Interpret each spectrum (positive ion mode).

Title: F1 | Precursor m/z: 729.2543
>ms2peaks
137.059 | 112 "C8H9O2+"; 151.039 | 999 "C8H7O3+"; 152.043 | 108; 259.098 | 18;
297.114 | 23; 323.123 | 22; 347.126 | 19; 365.144 | 32;
386.112 | 31; 387.118 | 30; 393.133 | 22; 407.102 | 19;
417.136 | 27; 418.141 | 28; 499.169 | 28; 517.186 | 38;
557.184 | 20; 727.305 | 22
END
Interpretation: Likely formula C40H40O13 ([M+H]+, ion C40H41O13+). Confidence 0.84. Retention 3.5 min.

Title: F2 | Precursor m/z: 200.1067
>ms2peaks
77.039 | 17; 79.055 | 18; 80.049 | 21; 106.065 | 167 "C7H8N+";
107.073 | 98; 108.044 | 158 "C6H6NO+"; 109.052 | 999 "C6H7NO+•"; 110.057 | 35;
117.935 | 24; 153.070 | 15; 156.079 | 21; 167.073 | 49;
183.101 | 12; 185.083 | 81; 198.092 | 30; 200.107 | 337 "C13H14NO+ precursor"
END
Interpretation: Tentatively 3-(4-methylanilino)phenol, Cc1ccc(Nc2cccc(O)c2)cc1 or a related isomer (C13H13NO, [M+H]+). Class: Benzene and substituted derivatives. Confidence 0.51. Retention 3.5 min.

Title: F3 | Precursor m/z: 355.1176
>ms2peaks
137.060 | 171 "C8H9O2+"; 143.048 | 175 "C10H7O+"; 151.039 | 999 "C8H7O3+"; 160.051 | 131;
171.045 | 92 "C11H7O2+"; 175.075 | 420 "C11H11O2+"; 203.070 | 662 "C12H11O3+"; 204.074 | 122;
235.077 | 114; 249.091 | 86 "C17H13O2+"; 263.070 | 141 "C17H11O3+"; 267.101 | 120 "C17H15O3+";
269.083 | 83; 295.095 | 100; 297.076 | 90 "C17H13O5+"; 312.098 | 271;
323.092 | 99 "C19H15O5+"; 353.158 | 129
END
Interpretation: Likely formula C20H18O6 ([M+H]+, ion C20H19O6+). Confidence 0.85. Retention 3.6 min.
Structure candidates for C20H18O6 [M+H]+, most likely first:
  Preussidone, COc1cc(C2=CC(=O)C(C)(c3ccc(O)c(OC)c3)C2=O)ccc1O, p=0.19
  COc1cc(C2Oc3c(OC)cc(C=CC=O)cc3C2C=O)ccc1O, p=0.08
  COc1cc(C=C(C=O)C(C=O)=Cc2ccc(O)c(OC)c2)ccc1O, p=0.05
  COc1cc(-c2oc(-c3ccc(O)c(OC)c3)c(C=O)c2C)ccc1O (in silico), p=0.03
  not listed, p=0.65

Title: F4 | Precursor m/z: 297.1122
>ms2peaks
177.070 | 166 "C14H9+"; 194.072 | 178 "C14H10O+•"; 205.064 | 551 "C15H9O+"; 206.070 | 116;
221.059 | 149 "C15H9O2+"; 222.067 | 389 "C15H10O2+•"; 233.061 | 316; 234.068 | 156 "C16H10O2+•";
237.090 | 672 "C16H13O2+"; 239.070 | 202 "C15H11O3+"; 250.061 | 276; 251.068 | 196;
254.094 | 147 "C16H14O3+•"; 265.086 | 635 "C17H13O3+"; 266.093 | 182 "C17H14O3+•"; 267.067 | 229;
282.087 | 635; 297.112 | 999 "C18H17O4+ precursor"
END
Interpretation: Likely formula C18H16O4 ([M+H]+, ion C18H17O4+). Confidence 0.78. Retention 3.6 min.
Structure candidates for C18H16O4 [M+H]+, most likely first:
  5-(4-hydroxy-3-methoxyphenyl)-3-methoxynaphthalen-2-ol, COc1cc(-c2cccc3cc(O)c(OC)cc23)ccc1O, p=0.37
  Dehydroxymethylailanthoidol, C=Cc1cc(OC)c2oc(-c3ccc(O)c(OC)c3)cc2c1, p=0.11
  8-(4-hydroxy-3-methoxyphenyl)-3-methoxynaphthalen-2-ol, COc1cc(-c2cccc3cc(OC)c(O)cc23)ccc1O, p=0.09
  COc1ccc(C=Cc2cc(OC)c3ccoc3c2)cc1O, p=0.05
  COc1ccc(C=Cc2cc(OC)c3occc3c2)cc1O, p=0.05
  not listed, p=0.33

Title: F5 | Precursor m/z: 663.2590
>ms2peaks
137.059 | 999 "C8H9O2+"; 138.063 | 88; 151.039 | 689 "C8H7O3+"; 175.076 | 108 "C11H11O2+";
191.070 | 189 "C11H11O3+"; 259.096 | 118 "C15H15O4+"; 297.113 | 677 "C18H17O4+"; 298.115 | 135;
303.102 | 93 "C20H15O3+"; 307.096 | 88 "C19H15O4+"; 309.111 | 104 "C19H17O4+"; 321.112 | 163 "C20H17O4+";
323.127 | 116 "C20H19O4+"; 333.112 | 91 "C21H17O4+"; 335.127 | 171 "C21H19O4+"; 347.128 | 133 "C22H19O4+";
349.143 | 100 "C22H21O4+"; 483.181 | 136 "C30H27O6+"
END
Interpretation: Tentative composition C40H39O9+. Confidence 0.59. Retention 3.6 min.

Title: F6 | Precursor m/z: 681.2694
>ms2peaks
137.060 | 342 "C8H9O2+"; 138.062 | 62; 151.039 | 999 "C8H7O3+"; 152.043 | 99;
153.054 | 55 "C8H9O3+"; 179.071 | 42 "C10H11O3+"; 191.071 | 37; 203.106 | 33;
259.097 | 138 "C15H15O4+"; 277.087 | 36; 297.112 | 147 "C18H17O4+"; 309.111 | 63 "C19H17O4+";
321.107 | 39; 323.128 | 74 "C20H19O4+"; 325.110 | 36; 335.129 | 42 "C21H19O4+";
337.108 | 36; 341.174 | 38
END
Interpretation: [M+H]+ of C40H40O10; best candidate, uncertain: Ramonanin B, (rel)-, C=C1C(c2ccc(O)c(OC)c2)OC(c2ccc(O)c(OC)c2)C12CCC1=C(C2)C(c2ccc(O)c(OC)c2)OC1c1ccc(O)c(OC)c1. Confidence 0.67. Retention 3.6 min.
Structure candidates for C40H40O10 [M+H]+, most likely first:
  Ramonanin B, (rel)-, C=C1C(c2ccc(O)c(OC)c2)OC(c2ccc(O)c(OC)c2)C12CCC1=C(C2)C(c2ccc(O)c(OC)c2)OC1c1ccc(O)c(OC)c1, p=0.67
  not listed, p=0.33

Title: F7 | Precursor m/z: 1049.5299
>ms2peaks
126.055 | 11; 129.054 | 11 "C6H9O3+"; 137.058 | 14; 138.056 | 22;
151.038 | 88 "C8H7O3+"; 204.087 | 35; 297.109 | 19 "C16H18NaO4+"; 309.111 | 13;
322.096 | 11; 366.138 | 12; 367.151 | 11 "C20H24NaO5+"; 533.252 | 16;
703.261 | 46 "C26H48NaO20+"; 704.257 | 15; 1046.511 | 11; 1047.015 | 19;
1047.524 | 18; 1049.529 | 999
END
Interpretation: Likely formula C52H82O20 ([M+Na]+, ion C52H82NaO20+). This ion alone may not settle the call. Confidence 0.89. Retention 3.7 min.

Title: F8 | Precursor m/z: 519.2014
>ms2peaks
137.059 | 71; 142.937 | 139; 151.039 | 310 "C8H7O3+"; 151.073 | 67;
159.083 | 65; 165.089 | 87; 173.060 | 59 "C11H9O2+"; 187.076 | 97 "C12H11O2+";
189.092 | 67; 205.086 | 103 "C12H13O3+"; 233.081 | 999 "C13H13O4+"; 234.082 | 181;
311.127 | 117 "C19H19O4+"; 318.126 | 56; 355.122 | 80; 357.134 | 57 "C20H21O6+";
473.198 | 171; 474.194 | 63
END
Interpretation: Tentative composition C30H31O8+. Confidence 0.89. Retention 3.7 min.

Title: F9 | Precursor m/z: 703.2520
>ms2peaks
137.059 | 131 "C8H9O2+"; 138.062 | 21; 151.039 | 202 "C8H7O3+"; 152.040 | 20;
153.056 | 28; 159.045 | 19 "C10H7O2+"; 163.073 | 18 "C8H12NaO2+"; 175.077 | 19;
259.097 | 39 "C15H15O4+"; 297.112 | 52 "C18H17O4+"; 347.123 | 20; 377.174 | 28 "C24H25O4+";
433.157 | 21 "C31H22NaO+"; 529.219 | 22 "C30H34NaO7+"; 567.173 | 22; 585.168 | 20;
644.010 | 34; 703.250 | 999 "C40H40NaO10+ precursor"
END
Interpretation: Tentative composition C40H40NaO10+. Confidence 0.57. Retention 3.8 min.
Structure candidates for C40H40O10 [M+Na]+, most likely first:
  Ramonanin B, (rel)-, C=C1C(c2ccc(O)c(OC)c2)OC(c2ccc(O)c(OC)c2)C12CCC1=C(C2)C(c2ccc(O)c(OC)c2)OC1c1ccc(O)c(OC)c1, p=0.32
  not listed, p=0.68

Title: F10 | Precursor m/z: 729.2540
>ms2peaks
137.060 | 133 "C8H9O2+"; 138.063 | 32; 151.039 | 999 "C8H7O3+"; 152.041 | 66;
153.050 | 34; 163.039 | 56 "C9H7O3+"; 195.063 | 45; 259.095 | 23;
297.112 | 104 "C18H17O4+"; 323.126 | 25; 336.225 | 24; 363.123 | 34;
413.267 | 54; 471.185 | 31; 499.176 | 30; 511.168 | 26;
534.260 | 29; 569.177 | 31
END
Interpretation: Likely formula C40H40O13 ([M+H]+, ion C40H41O13+). Confidence 0.83. Retention 4.0 min.

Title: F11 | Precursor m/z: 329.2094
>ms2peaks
91.054 | 39 "C7H7+"; 107.085 | 48 "C8H11+"; 137.059 | 133; 143.085 | 49 "C11H11+";
151.075 | 176 "C9H11O2+"; 165.091 | 43 "C10H13O2+"; 203.108 | 61; 311.199 | 69 "C19H28NaO2+";
329.208 | 999 "C19H30NaO3+ precursor"
END
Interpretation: Tentative composition C19H30NaO3+. This scan alone may not settle the call. Confidence 0.71. Retention 4.0 min.
Structure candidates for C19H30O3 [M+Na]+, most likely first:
  8-Paradol, CCCCCCCCCC(=O)CCc1ccc(O)c(OC)c1, p=0.21
  not listed, p=0.79

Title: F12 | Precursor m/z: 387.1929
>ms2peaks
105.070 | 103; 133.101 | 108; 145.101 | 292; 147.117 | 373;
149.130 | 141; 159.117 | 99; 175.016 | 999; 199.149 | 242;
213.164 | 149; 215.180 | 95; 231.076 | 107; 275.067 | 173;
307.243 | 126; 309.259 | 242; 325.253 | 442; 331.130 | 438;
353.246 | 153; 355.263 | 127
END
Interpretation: Tentative composition C21H27N2O5+. This scan alone may not settle the call. Much of the strong signal is not assigned to this ion. Retention 4.0 min.

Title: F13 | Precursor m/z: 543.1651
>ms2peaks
123.043 | 13; 151.039 | 999 "C8H7O3+"; 152.042 | 110; 331.094 | 21;
348.099 | 23; 363.126 | 65; 364.131 | 57; 365.132 | 21;
376.094 | 15; 391.117 | 396 "C23H19O6+"; 392.121 | 98; 427.218 | 15
END
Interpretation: Tentative composition C31H27O9+. Confidence 0.53. Retention 4.0 min.

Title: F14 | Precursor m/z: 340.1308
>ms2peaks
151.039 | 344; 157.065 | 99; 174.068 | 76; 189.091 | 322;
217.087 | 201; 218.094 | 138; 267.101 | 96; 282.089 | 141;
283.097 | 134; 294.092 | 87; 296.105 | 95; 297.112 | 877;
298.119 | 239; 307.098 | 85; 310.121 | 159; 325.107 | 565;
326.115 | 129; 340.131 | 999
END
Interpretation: Reads as calcium adduct ion (CaC14H24N2O5+). Confidence 0.57. Retention 4.1 min.

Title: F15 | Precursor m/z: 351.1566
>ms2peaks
91.055 | 90; 93.071 | 116 "C7H9+"; 105.070 | 97 "C8H9+"; 131.087 | 105;
137.060 | 999 "C8H9O2+"; 138.065 | 211; 145.102 | 112; 147.116 | 70;
159.080 | 180 "C11H11O+"; 159.118 | 68; 160.090 | 68; 160.991 | 261;
161.994 | 163; 173.096 | 70 "C12H13O+"; 179.002 | 333; 197.014 | 80;
205.123 | 77; 338.080 | 73
END
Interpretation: Likely formula C20H24O4 ([M+Na]+, ion C20H24NaO4+). Confidence 0.89. Retention 4.2 min.
Structure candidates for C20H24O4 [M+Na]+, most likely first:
  Guaiacin, COc1cc(C2c3cc(O)c(OC)cc3CC(C)C2C)ccc1O, p=0.16
  Dihydrodehydrodiisoeugenol, CCCc1cc(OC)c2c(c1)C(C)C(c1ccc(O)c(OC)c1)O2, p=0.05
  not listed, p=0.79

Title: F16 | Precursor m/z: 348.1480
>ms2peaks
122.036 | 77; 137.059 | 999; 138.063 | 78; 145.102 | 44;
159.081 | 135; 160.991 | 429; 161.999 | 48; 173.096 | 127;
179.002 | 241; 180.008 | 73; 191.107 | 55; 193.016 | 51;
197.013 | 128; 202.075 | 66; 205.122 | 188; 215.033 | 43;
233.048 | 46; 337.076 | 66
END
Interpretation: Reads as calcium adduct ion (CaC17H26NO4+). Confidence 0.52. Retention 4.2 min.

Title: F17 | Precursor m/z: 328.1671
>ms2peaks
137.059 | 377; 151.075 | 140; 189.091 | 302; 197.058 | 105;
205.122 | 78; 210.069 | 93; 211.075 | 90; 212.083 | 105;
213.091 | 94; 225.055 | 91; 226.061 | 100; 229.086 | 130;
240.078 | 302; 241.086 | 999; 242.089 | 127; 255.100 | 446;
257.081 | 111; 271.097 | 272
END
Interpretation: Reads as calcium adduct ion (CaC14H28N2O4+). Confidence 0.60. Retention 4.2 min.

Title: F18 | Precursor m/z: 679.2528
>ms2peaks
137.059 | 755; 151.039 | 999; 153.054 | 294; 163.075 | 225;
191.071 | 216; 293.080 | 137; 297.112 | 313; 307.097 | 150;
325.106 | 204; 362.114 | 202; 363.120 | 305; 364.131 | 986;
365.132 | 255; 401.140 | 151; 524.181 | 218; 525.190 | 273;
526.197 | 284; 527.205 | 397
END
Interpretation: Low-mass fragments fit 153.054 C8H9O3+. Retention 4.2 min.

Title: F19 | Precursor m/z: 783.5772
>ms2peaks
195.138 | 34; 215.177 | 24; 221.154 | 23; 243.212 | 23;
275.199 | 21; 321.261 | 26; 337.253 | 155 "C24H33O+"; 338.257 | 29;
339.268 | 99 "C24H35O+"; 340.271 | 21; 355.264 | 498 "C24H35O2+"; 356.266 | 150;
357.279 | 999 "C24H37O2+"; 358.282 | 246; 359.284 | 26; 373.273 | 228 "C24H37O3+";
374.279 | 56; 375.289 | 40
END
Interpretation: Tentatively CC(CCC(=O)O)C1CCC2C3C(O)CC4CC(OC(=O)CCC(C)C5CCC6C7C(O)CC8CC(O)CCC8(C)C7CC(O)C56C)CCC4(C)C3CCC12C or a related isomer (C48H78O8, [M+H]+). Confidence 0.52. Retention 4.3 min.
Structure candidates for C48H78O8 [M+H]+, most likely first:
  CC(CCC(=O)O)C1CCC2C3C(O)CC4CC(OC(=O)CCC(C)C5CCC6C7C(O)CC8CC(O)CCC8(C)C7CC(O)C56C)CCC4(C)C3CCC12C, p=0.37
  CC(CCC(=O)OC1CCC2(C)C(C1)CC(O)C1C2CC(O)C2(C)C(C(C)CCC(=O)O)CCC12)C1CCC2C3CCC4CC(O)CCC4(C)C3CC(O)C12C, p=0.10
  CC(CCC(=O)OC1CCC2(C)C(C1)CC(O)C1C2CC(O)C2(C)C(C(C)CCC(=O)O)CCC12)C1CCC2C3C(O)CC4CC(O)CCC4(C)C3CCC12C, p=0.07
  not listed, p=0.46

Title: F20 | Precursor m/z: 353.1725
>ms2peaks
95.085 | 150 "C7H11+"; 109.101 | 248 "C8H13+"; 119.086 | 153 "C9H11+"; 123.045 | 158 "C7H7O2+";
133.064 | 440 "C9H9O+"; 133.103 | 175; 135.116 | 182; 137.060 | 999 "C8H9O2+";
138.064 | 202; 147.116 | 318; 159.041 | 324; 159.115 | 165;
160.992 | 580; 161.132 | 155 "C12H17+"; 161.995 | 137; 175.112 | 243 "C12H15O+";
179.000 | 283; 197.013 | 220
END
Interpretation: Likely formula C20H26O4 ([M+Na]+, ion C20H26NaO4+). Class: Dibenzylbutane lignans. Confidence 0.90. Retention 4.3 min.
Structure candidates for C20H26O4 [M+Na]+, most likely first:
  dihydroguaiaretic acid, COc1cc(CC(C)C(C)Cc2ccc(O)c(OC)c2)ccc1O, p=0.47
  not listed, p=0.53

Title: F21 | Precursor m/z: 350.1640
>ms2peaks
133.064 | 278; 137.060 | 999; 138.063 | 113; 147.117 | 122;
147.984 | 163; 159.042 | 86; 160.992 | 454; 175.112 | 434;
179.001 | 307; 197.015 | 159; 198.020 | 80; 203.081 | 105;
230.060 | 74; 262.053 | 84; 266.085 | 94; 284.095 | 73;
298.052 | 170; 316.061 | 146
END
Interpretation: Low-mass fragments fit 133.064 C9H9O+. Retention 4.3 min.

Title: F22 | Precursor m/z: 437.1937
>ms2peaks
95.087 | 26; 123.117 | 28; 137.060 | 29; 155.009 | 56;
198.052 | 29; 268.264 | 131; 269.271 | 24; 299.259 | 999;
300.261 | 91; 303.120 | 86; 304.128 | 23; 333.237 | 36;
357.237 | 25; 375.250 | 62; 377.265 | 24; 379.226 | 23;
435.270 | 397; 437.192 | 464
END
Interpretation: Tentative composition C24H30NaO6+. This scan alone may not settle the call. Much of the strong signal is not assigned to this ion. Retention 4.4 min.

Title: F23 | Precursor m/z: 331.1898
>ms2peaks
91.055 | 22; 94.040 | 18; 105.070 | 36; 107.049 | 28;
119.084 | 20; 121.063 | 19; 122.035 | 71; 123.042 | 36;
133.065 | 159 "C9H9O+"; 133.100 | 24; 137.060 | 999 "C8H9O2+"; 138.063 | 77;
147.116 | 35; 151.075 | 37; 157.104 | 27; 160.090 | 23;
175.112 | 105 "C12H15O+"; 207.136 | 23
END
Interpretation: [M+H]+ of C20H26O4, probably dihydroguaiaretic acid, COc1cc(CC(C)C(C)Cc2ccc(O)c(OC)c2)ccc1O. Class: Dibenzylbutane lignans. Confidence 0.73. Retention 4.4 min.
Structure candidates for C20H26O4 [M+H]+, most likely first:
  dihydroguaiaretic acid, COc1cc(CC(C)C(C)Cc2ccc(O)c(OC)c2)ccc1O, p=0.73
  not listed, p=0.27

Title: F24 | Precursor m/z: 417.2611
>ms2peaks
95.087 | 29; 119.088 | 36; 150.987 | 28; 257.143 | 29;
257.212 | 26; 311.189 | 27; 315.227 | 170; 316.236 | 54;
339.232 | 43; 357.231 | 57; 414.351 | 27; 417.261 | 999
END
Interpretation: Tentative composition C23H38NaO5+. This scan alone may not settle the call. Retention 4.7 min.

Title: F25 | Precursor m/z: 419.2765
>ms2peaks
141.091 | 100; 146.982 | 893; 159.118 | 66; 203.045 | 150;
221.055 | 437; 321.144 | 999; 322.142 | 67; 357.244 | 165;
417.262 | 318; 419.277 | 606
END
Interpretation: Tentative composition C23H40NaO5+. This scan alone may not settle the call. Much of the strong signal is not assigned to this ion. Retention 5.1 min.
